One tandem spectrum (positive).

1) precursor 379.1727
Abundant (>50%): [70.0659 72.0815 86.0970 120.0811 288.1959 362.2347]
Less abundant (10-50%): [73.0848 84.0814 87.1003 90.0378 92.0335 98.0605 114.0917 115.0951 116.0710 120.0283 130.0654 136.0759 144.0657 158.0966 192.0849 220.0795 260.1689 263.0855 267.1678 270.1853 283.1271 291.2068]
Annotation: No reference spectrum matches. No formula scored well. Fragments with one fitting formula: 158.0966 C11H12N+, 144.0657 C6H10NO3+, 136.0759 C8H10NO+, 130.0654 C9H8N+, 120.0811 C8H10N+, 116.0710 C5H10NO2+, 114.0917 C6H12NO+, 98.0605 C5H8NO+, 86.0970 C5H12N+, 84.0814 C5H10N+. Possible markers: 136.0759 (tyrosine immonium), 130.0654 (indole methylene), 120.0811 (phenylalanine immonium). Elutes at 8.3 min.

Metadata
Sample origin: Streptomyces clavuligerus
Mass spectrometer: Q Exactive
Study design: Streptomyces species, including clavulanic acid producers, were grown on solid media and extracted with methanol (M) or PBS. Extracts were compared by untargeted LC-MS/MS to link metabolites to biosynthetic gene clusters. Runs include overexpression and knockout strains versus wild type, several media, environmental samples, media controls and blanks.
Extract: methanol
Genotype: nocE overexpression
Data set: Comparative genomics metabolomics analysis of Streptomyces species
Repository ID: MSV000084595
